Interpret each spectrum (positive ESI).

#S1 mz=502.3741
85.0649|5.2 [C5H9O+], 85.1013|22.3 [C6H13+], 87.0442|8.4 [C4H7O2+], 89.0598|100.0, 93.0699|11.0 [C7H9+], 107.0855|7.2 [C8H11+], 121.0648|62.4 [C8H9O+], 121.1011|4.5, 133.0860|66.5, 135.0804|7.3, 147.0805|12.7 [C10H11O+], 149.0962|9.0, 163.1118|7.5 [C11H15O+], 165.0911|44.0 [C10H13O2+], 167.1068|11.1 [C10H15O2+], 177.1125|14.9, 209.1173|14.8 [C12H17O3+], 247.2058|26.8 [C17H27O+], 271.1537|5.6 [C14H23O5+], 291.2321|35.0, 359.2067|45.6 [C18H31O7+], 485.3478|22.9 [C27H49O7+ (NH3 lost)]
[M+NH4]+ of C27H48O7; a weak lead is CCCCCCCCCc1ccc(OCCOCCOCCOCCOCCOCCO)cc1 or something close to it. (p = 0.51). It comes off at 10.7 min.
Chance of each structure for C27H48O7 [M+NH4]+: CCCCCCC(C)(C)c1ccc(OCCOCCOCCOCCOCCOCCO)cc1 21%; CCCCCCCCCc1ccc(OCCOCCOCCOCCOCCOCCO)cc1 14%; something else 65%

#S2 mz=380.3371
85.1014|16.0 [C6H13+], 89.0598|100.0, 97.1013|2.8, 107.0704|4.9 [C4H11O3+], 133.0860|40.4, 151.0967|6.0 [C6H15O4+], 177.1123|8.2, 195.1229|33.8 [C8H19O5+], 257.2477|3.3, 363.3108|36.1 [C20H43O5+ (NH3 lost)]
[M+NH4]+ of C20H42O5; probably 3,6,9,12-Tetraoxatetracosan-1-ol, CCCCCCCCCCCCOCCOCCOCCOCCO or a near isomer. (p = 0.83). It comes off at 11.0 min.
Chance of each structure for C20H42O5 [M+NH4]+: 3,6,9,12-Tetraoxatetracosan-1-ol, CCCCCCCCCCCCOCCOCCOCCOCCO 83%; 2-[2-[2-[2-(3-methylundecoxy)ethoxy]ethoxy]ethoxy]ethanol, CCCCCCCCC(C)CCOCCOCCOCCOCCO 6%; something else 11%

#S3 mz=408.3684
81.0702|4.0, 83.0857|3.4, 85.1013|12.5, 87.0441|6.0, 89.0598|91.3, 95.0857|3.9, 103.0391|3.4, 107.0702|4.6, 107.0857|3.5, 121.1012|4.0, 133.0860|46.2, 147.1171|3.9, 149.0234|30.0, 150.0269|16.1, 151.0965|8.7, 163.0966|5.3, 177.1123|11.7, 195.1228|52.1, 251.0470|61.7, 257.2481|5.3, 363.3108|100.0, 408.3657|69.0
Mass differences fit C2H7N to 363.3108. Low-mass fragments fit 163.0966 C7H15O4+, 151.0965 C6H15O4+, 89.0598 C4H9O2+, 87.0441 C4H7O2+, 85.1013 C6H13+. It comes off at 11.0 min.

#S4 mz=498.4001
85.0650|21.7 [C5H9O+], 89.0598|30.1 [C4H9O2+], 93.0700|19.8 [C7H9+], 95.0492|16.5 [C6H7O+], 95.0856|22.4 [C7H11+], 103.0391|28.8 [C4H7O3+], 107.0856|29.2 [C8H11+], 109.0649|27.7 [C7H9O+], 109.1013|17.0 [C8H13+], 111.0805|21.0 [C7H11O+], 115.1119|42.7 [C7H15O+], 117.0911|36.2 [C6H13O2+], 119.0857|16.0 [C9H11+], 121.1013|18.1, 123.0804|17.0, 125.0963|16.7 [C8H13O+], 133.1013|18.0, 149.0963|19.9, 165.0913|16.3 [C10H13O2+], 167.1069|24.9 [C10H15O2+], 173.1538|100.0 [C10H21O2+], 183.1020|27.6 [C10H15O3+]
Ion C25H56NO8+, likely [M+NH4]+ of C25H52O8; structure open. This scan alone may not settle the call. (p = 0.82). It comes off at 10.4 min.

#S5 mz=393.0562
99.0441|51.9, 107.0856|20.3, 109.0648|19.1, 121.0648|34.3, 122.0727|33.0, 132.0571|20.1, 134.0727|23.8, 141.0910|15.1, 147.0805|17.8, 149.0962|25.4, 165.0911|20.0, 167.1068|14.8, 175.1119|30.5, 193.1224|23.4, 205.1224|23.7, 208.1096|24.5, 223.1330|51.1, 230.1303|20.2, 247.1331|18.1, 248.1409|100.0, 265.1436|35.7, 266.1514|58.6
Low-mass fragments fit 167.1068 C10H15O2+, 165.0911 C10H13O2+, 141.0910 C8H13O2+, 121.0648 C8H9O+, 109.0648 C7H9O+, 107.0856 C8H11+, 99.0441 C5H7O2+. It comes off at 10.1 min.

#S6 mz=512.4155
83.0857|7.5 [C6H11+], 85.0650|3.5, 85.1013|64.6 [C6H13+], 87.0442|9.2 [C4H7O2+], 87.0806|3.1, 89.0598|100.0 [C4H9O2+], 95.0855|3.2, 97.1013|3.7, 99.1168|6.5 [C7H15+], 117.0911|13.1 [C6H13O2+], 131.1067|6.7 [C7H15O2+], 133.0860|31.8, 141.1638|7.0 [C10H21+], 151.1118|4.0 [C10H15O+], 175.1330|3.7, 177.1124|9.9 [C8H17O4+], 185.1901|6.7 [C12H25O+], 221.1372|3.3, 229.2164|12.3 [C14H29O2+], 273.2426|14.5 [C16H33O3+], 327.2013|4.6 [C14H31O8+], 495.3899|6.9 [C26H55O8+ (NH3 lost)]
[M+NH4]+ of C26H54O8; a weak lead is Dodecylheptaglycol, CCCCCCCCCCCCOCCOCCOCCOCCOCCOCCOCCO or something close to it. (p = 0.50). It comes off at 10.8 min.

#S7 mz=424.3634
83.0857|10.5 [C6H11+], 85.1013|100.0 [C6H13+], 87.0441|10.3 [C4H7O2+], 87.0805|5.6 [C5H11O+], 89.0598|85.2, 97.1012|4.3 [C7H13+], 99.1168|10.1 [C7H15+], 103.0753|6.0 [C5H11O2+], 117.0910|10.7 [C6H13O2+], 131.1067|4.0 [C7H15O2+], 133.0859|22.3, 141.1637|13.1 [C10H21+], 151.0965|7.0 [C6H15O4+], 175.1331|5.5 [C9H19O3+], 185.1900|12.1 [C12H25O+], 191.1278|3.8, 229.2162|9.8 [C14H29O2+], 239.1486|6.2 [C10H23O6+], 273.2424|20.1, 291.2527|3.4, 331.2846|3.3, 407.3369|15.8 [C22H47O6+ (NH3 lost)]
[M+NH4]+ of C22H46O6; probably Laureth-5, CCCCCCCCCCCCOCCOCCOCCOCCOCCO or a near isomer. (p = 0.71). It comes off at 10.8 min.

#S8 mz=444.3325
81.0701|42.9 [C6H9+], 85.0650|43.3 [C5H9O+], 89.0599|63.9, 93.0700|71.5 [C7H9+], 95.0492|65.6 [C6H7O+], 95.0856|78.4 [C7H11+], 107.0856|56.8 [C8H11+], 111.0805|62.3 [C7H11O+], 119.0857|40.1 [C9H11+], 121.0649|80.1 [C8H9O+], 121.1012|56.4, 135.1169|74.0 [C10H15+], 147.1170|54.7 [C11H15+], 165.0912|57.2 [C10H13O2+], 193.1226|46.6 [C12H17O2+], 209.1537|47.9 [C13H21O2+], 223.1694|72.9 [C14H23O2+], 229.1798|63.0 [C13H25O3+], 237.1852|100.0 [C15H25O2+], 253.1797|42.6 [C15H25O3+], 255.1958|52.7 [C15H27O3+], 315.1806|70.7 [C16H27O6+]
Ion C24H46NO6+, likely [M+NH4]+ of C24H42O6; structure open. (p = 0.81). It comes off at 10.6 min.

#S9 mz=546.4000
85.0649|8.7 [C5H9O+], 85.1013|16.1 [C6H13+], 87.0443|11.1 [C4H7O2+], 89.0598|100.0, 93.0699|12.4 [C7H9+], 95.0856|9.0 [C7H11+], 107.0855|11.9 [C8H11+], 121.0648|56.7 [C8H9O+], 123.0804|7.1, 133.0860|70.5, 135.0804|17.6, 147.0805|17.9 [C10H11O+], 149.0962|19.4, 163.1119|12.1 [C11H15O+], 165.0911|34.5 [C10H13O2+], 167.1068|8.2 [C10H15O2+], 177.1124|15.6, 209.1173|15.3 [C12H17O3+], 247.2059|15.5 [C17H27O+], 291.2318|25.0 [C19H31O2+], 403.2326|16.4 [C20H35O8+], 529.3737|11.9 [C29H53O8+ (NH3 lost)]
[M+NH4]+ of C29H52O8; a weak lead is CCCCCCCCCc1ccc(OCCOCCOCCOCCOCCOCCOCCO)cc1 or something close to it. (p = 0.52). It comes off at 10.8 min.
Chance of each structure for C29H52O8 [M+NH4]+: CCCCCCCCCc1ccc(OCCOCCOCCOCCOCCOCCOCCO)cc1 23%; CCCCCCC(C)(C)c1ccc(OCCOCCOCCOCCOCCOCCOCCO)cc1 11%; CCCCCCCCCc1ccccc1OCCOCCOCCOCCOCCOCCOCCO 5%; CCC(C)CCC(CC)c1ccc(OCCOCCOCCOCCOCCOCCOCCO)cc1 4%; something else 57%

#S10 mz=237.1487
93.0699|10.3 [C7H9+], 95.0856|15.0 [C7H11+], 105.0700|10.9 [C8H9+], 107.0856|17.5 [C8H11+], 109.1013|14.7 [C8H13+], 119.0856|15.3 [C9H11+], 121.1012|20.2, 123.0805|21.5, 133.1013|10.2, 135.1169|14.1 [C10H15+], 145.1013|16.9 [C11H13+ (C3H8O3 lost)], 147.1169|21.3 [C11H15+ (C3H6O3 lost)], 153.0911|15.9 [C9H13O2+ (C5H8O lost)], 159.1170|26.3 [C12H15+ (C2H6O3 lost)], 161.1326|37.4 [C12H17+ (C2H4O3 lost)], 163.1118|9.8 [C11H15O+ (C3H6O2 lost)], 165.1275|24.6 [C11H17O+ (C3H4O2 lost)], 173.1326|19.4 [C13H17+ (CH2O2 + H2O lost)], 201.1639|48.6, 219.1414|14.4, 219.1745|100.0, 237.1487|38.7 [precursor]
Composition C14H21O3+; not identified further. (p = 1.00). It comes off at 10.1 min.

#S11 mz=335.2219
81.0701|69.9 [C6H9+], 85.0649|58.3 [C5H9O+], 93.0699|77.7 [C7H9+], 95.0856|87.6 [C7H11+], 105.0700|58.1 [C8H9+], 107.0856|99.9 [C8H11+], 109.0649|58.0 [C7H9O+], 109.1012|60.8 [C8H13+], 111.0805|58.3 [C7H11O+], 119.0856|78.3 [C9H11+], 121.1012|85.7, 123.0805|68.1, 133.1012|85.5, 145.1013|68.8 [C11H13+], 147.1169|65.1 [C11H15+], 149.0962|55.6, 151.1118|65.3 [C10H15O+], 159.1169|72.7 [C12H15+], 171.1169|57.9 [C13H15+], 173.1327|62.6 [C13H17+], 299.2012|68.3 [C20H27O2+ (2 H2O lost)], 317.2150|100.0
Composition C20H31O4+; not identified further. (p = 1.00). It comes off at 10.0 min.

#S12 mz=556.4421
83.0857|2.2, 85.1014|16.1 [C6H13+], 87.0442|5.1 [C4H7O2+], 89.0598|100.0 [C4H9O2+], 97.1013|4.7 [C7H13+], 99.1168|2.1, 111.1169|3.4, 117.0911|6.8 [C6H13O2+], 131.0704|3.1, 133.0860|58.4, 177.1123|16.6 [C8H17O4+], 213.2211|2.4, 221.1385|3.0, 257.2477|7.9 [C16H33O2+], 283.1754|2.3, 301.2738|4.6 [C18H37O3+], 371.2279|5.8 [C16H35O9+], 539.4156|7.7 [C28H59O9+ (NH3 lost)]
[M+NH4]+ of C28H58O9; a weak lead is Octaethylene glycol monododecyl ether, CCCCCCCCCCCCOCCOCCOCCOCCOCCOCCOCCOCCO or something close to it. Likely class: Organooxygen compounds. (p = 0.58). It comes off at 11.0 min.
Chance of each structure for C28H58O9 [M+NH4]+: Octaethylene glycol monododecyl ether, CCCCCCCCCCCCOCCOCCOCCOCCOCCOCCOCCOCCO 58%; something else 42%

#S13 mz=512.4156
85.0649|4.2 [C5H9O+], 85.1013|18.8 [C6H13+], 87.0442|4.4 [C4H7O2+], 89.0598|100.0 [C4H9O2+], 93.0699|3.6, 95.0855|4.5 [C7H11+], 97.1012|4.8 [C7H13+], 107.0855|4.4 [C8H11+], 109.1013|3.9, 111.0805|3.8, 111.1168|4.0 [C8H15+], 117.0911|3.3, 133.0860|76.6, 151.1118|3.7, 167.1067|3.5, 177.1123|20.8 [C8H17O4+], 221.1382|3.9, 239.1470|3.6, 283.1753|4.5 [C12H27O7+], 301.2738|3.3, 327.2015|29.8 [C14H31O8+], 495.3894|12.7 [C26H55O8+ (NH3 lost)]
[M+NH4]+ of C26H54O8; a weak lead is Dodecylheptaglycol, CCCCCCCCCCCCOCCOCCOCCOCCOCCOCCOCCO or something close to it. Likely class: Organooxygen compounds. (p = 0.68). It comes off at 10.7 min.
Chance of each structure for C26H54O8 [M+NH4]+: Dodecylheptaglycol, CCCCCCCCCCCCOCCOCCOCCOCCOCCOCCOCCO 68%; something else 32%

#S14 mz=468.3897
81.0701|2.9, 83.0857|2.6, 85.0649|3.1, 85.1013|22.1 [C6H13+], 89.0598|100.0, 93.0700|4.1 [C7H9+], 95.0856|4.5 [C7H11+], 97.1013|4.3 [C7H13+], 107.0856|4.4 [C8H11+], 109.1013|3.5, 111.0805|2.9, 111.1170|4.4 [C8H15+], 121.1014|3.0, 133.0860|68.4, 149.0964|3.0, 151.1119|3.4, 167.1068|2.6, 177.1124|19.4, 195.1226|4.5 [C8H19O5+], 239.1486|4.6 [C10H23O6+], 283.1754|40.1 [C12H27O7+], 451.3633|19.4 [C24H51O7+ (NH3 lost)]
Ion C24H54NO7+, likely [M+NH4]+ of C24H50O7; structure open. (p = 0.81). It comes off at 10.7 min.
Chance of each structure for C24H50O7 [M+NH4]+: Hexaethylene glycol monododecyl ether, CCCCCCCCCCCCOCCOCCOCCOCCOCCOCCO 38%; CCCCCCCCCCC(C)OCCOCCOCCOCCOCCOCCO (in silico) 5%; something else 57%

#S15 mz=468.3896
85.1013|8.5 [C6H13+], 87.0442|2.3, 89.0598|100.0, 133.0860|64.4, 177.1123|19.4, 183.1018|2.7, 195.1227|5.3 [C8H19O5+], 239.1487|4.4 [C10H23O6+], 283.1754|57.6 [C12H27O7+]
Ion C24H54NO7+, likely [M+NH4]+ of C24H50O7; structure open. (p = 0.84). It comes off at 10.9 min.
Chance of each structure for C24H50O7 [M+NH4]+: Hexaethylene glycol monododecyl ether, CCCCCCCCCCCCOCCOCCOCCOCCOCCOCCO 38%; CCCCCCCCCCC(C)OCCOCCOCCOCCOCCOCCO (in silico) 5%; something else 57%

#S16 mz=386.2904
81.0700|6.0 [C6H9+], 85.0649|6.4 [C5H9O+], 93.0699|11.7 [C7H9+], 95.0856|11.9 [C7H11+], 107.0855|8.0 [C8H11+], 123.0805|11.6, 133.1012|7.1, 151.0755|8.9 [C9H11O2+], 151.1118|17.0 [C10H15O+], 156.1384|15.3 [C9H18NO+], 159.1169|6.9 [C12H15+], 173.1325|10.4 [C13H17+], 179.1067|8.4 [C11H15O2+], 191.1430|7.7 [C13H19O+], 209.1534|14.9 [C13H21O2+], 218.1752|15.3 [C11H24NO3+], 283.2058|9.9 [C20H27O+], 301.2164|20.8 [C20H29O2+ (CH11NO3 lost)], 319.2269|30.7 [C20H31O3+ (CH9NO2 lost)], 324.3263|11.2, 325.3296|100.0, 337.2375|32.5 [C20H33O4+ (CH7NO lost)]
Ion C21H40NO5+, likely [M+NH4]+ of C21H36O5; structure open. (p = 0.86). It comes off at 10.3 min.

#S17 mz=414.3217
85.1013|24.3 [C6H13+], 89.0598|54.0, 91.0543|2.8, 93.0699|11.8 [C7H9+], 95.0492|4.4 [C6H7O+], 95.0855|2.4, 107.0855|2.0, 119.0493|2.1, 121.0648|87.1 [C8H9O+], 133.0860|28.6, 139.0754|2.4, 147.0805|7.2 [C10H11O+], 156.1385|2.1, 165.0911|53.0 [C10H13O2+], 177.1123|5.9, 183.1017|5.3 [C10H15O3+], 209.1173|12.8 [C12H17O3+], 227.1278|3.2, 247.2058|6.1, 271.1542|100.0 [C14H23O5+], 291.2320|5.6, 397.2954|6.6 [C23H41O5+ (NH3 lost)]
Ion C23H44NO5+, likely [M+NH4]+ of C23H40O5; structure open. (p = 1.00). It comes off at 10.8 min.
Chance of each structure for C23H40O5 [M+NH4]+: CCCCCCC(C)(C)c1ccc(OCCOCCOCCOCCO)cc1 30%; something else 70%

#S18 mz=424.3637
81.0701|3.6, 83.0856|2.8, 85.1013|18.8 [C6H13+], 89.0598|100.0, 93.0700|2.9, 95.0856|4.0, 97.1012|4.0, 107.0855|3.8, 109.1012|3.6, 111.0807|2.6, 111.1169|3.4, 121.1014|3.3, 133.0860|71.9, 135.1169|2.6, 151.0966|6.5 [C6H15O4+], 151.1118|3.2, 153.0912|4.4 [C9H13O2+], 177.1124|11.4, 195.1227|5.6 [C8H19O5+], 239.1491|66.6 [C10H23O6+], 406.3516|3.4, 407.3372|20.1 [C22H47O6+ (NH3 lost)]
[M+NH4]+ of C22H46O6; probably Laureth-5, CCCCCCCCCCCCOCCOCCOCCOCCOCCO or a near isomer. Likely class: Organooxygen compounds. (p = 0.79). It comes off at 10.7 min.
Chance of each structure for C22H46O6 [M+NH4]+: Laureth-5, CCCCCCCCCCCCOCCOCCOCCOCCOCCO 79%; something else 21%

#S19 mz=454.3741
83.0857|9.4 [C6H11+], 85.1013|80.9 [C6H13+], 87.0442|10.8 [C4H7O2+], 87.0805|3.4, 89.0598|100.0 [C4H9O2+], 97.1013|4.2 [C7H13+], 99.1169|8.7 [C7H15+], 103.0754|3.7, 117.0910|15.7 [C6H13O2+], 131.1068|5.0 [C7H15O2+], 133.0860|26.0, 135.1016|2.7, 141.1638|11.0 [C10H21+], 147.1023|4.0 [C7H15O3+], 175.1331|4.9 [C9H19O3+], 177.1124|5.6 [C8H17O4+], 185.1901|10.5 [C12H25O+], 191.1292|2.7, 221.1379|2.6, 229.2164|11.7 [C14H29O2+], 273.2426|18.5, 437.3581|10.0
[M+NH4]+ of C23H48O7; a weak lead is CCCCCCCCCCCOCCOCCOCCOCCOCCOCCO or something close to it. (p = 0.51). It comes off at 10.6 min.

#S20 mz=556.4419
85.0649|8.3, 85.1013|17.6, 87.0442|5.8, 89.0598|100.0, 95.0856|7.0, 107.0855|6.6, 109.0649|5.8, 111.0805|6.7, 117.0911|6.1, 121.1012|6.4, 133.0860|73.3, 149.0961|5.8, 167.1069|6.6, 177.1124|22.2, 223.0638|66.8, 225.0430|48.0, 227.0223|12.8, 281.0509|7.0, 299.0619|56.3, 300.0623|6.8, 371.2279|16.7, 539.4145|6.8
Likely siloxane background ion. (p = 0.95). It comes off at 10.7 min.

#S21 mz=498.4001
83.0857|6.8 [C6H11+], 85.0650|3.9, 85.1013|62.0 [C6H13+], 87.0442|8.3 [C4H7O2+], 87.0806|3.0, 89.0598|100.0 [C4H9O2+], 95.0855|3.2, 99.1169|6.4 [C7H15+], 107.0856|3.5, 111.0806|3.1, 117.0911|12.3 [C6H13O2+], 121.1012|3.1, 131.1067|7.1 [C7H15O2+], 133.0860|24.8, 141.1638|7.5 [C10H21+], 167.1069|3.6, 175.1329|3.6, 177.1125|8.8 [C8H17O4+], 185.1901|6.2 [C12H25O+], 229.2164|19.1 [C14H29O2+], 273.2427|14.1 [C16H33O3+], 481.3737|6.6 [C25H53O8+ (NH3 lost)]
[M+NH4]+ of C25H52O8; a weak lead is CCCCCCCCCCCOCCOCCOCCOCCOCCOCCOCCO or something close to it. (p = 0.51). It comes off at 10.6 min.

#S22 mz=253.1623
93.0699|2.6, 95.0855|2.7, 101.0419|20.4 [C5H9S+], 105.0699|3.3, 107.0855|8.1 [C8H11+], 109.1011|2.4, 119.0855|8.2 [C9H11+], 121.1011|6.5, 133.1011|12.7, 134.1089|2.7, 135.1167|4.6 [C10H15+], 147.1168|100.0 [C11H15+], 149.1324|7.3 [C11H17+], 161.1325|20.8 [C12H17+ (C3H8OS lost)], 163.1481|2.0, 175.1481|5.2 [C13H19+ (C2H6OS lost)], 189.1638|2.3, 203.1794|36.1 [C15H23+ (H2OS lost)], 204.1872|6.8, 253.1617|10.0 [precursor]
Ion formula probably C15H25OS+. (p = 0.75). It comes off at 10.0 min.

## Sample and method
Source given for the study: environmental samples
MS platform: Q Exactive
Study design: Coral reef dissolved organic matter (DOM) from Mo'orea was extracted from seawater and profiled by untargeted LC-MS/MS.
Setting: coral reef, Mo'orea
Material: seawater DOM (PPL extract)
Method: Q Exactive LC-MS/MS, PPL extract
Project: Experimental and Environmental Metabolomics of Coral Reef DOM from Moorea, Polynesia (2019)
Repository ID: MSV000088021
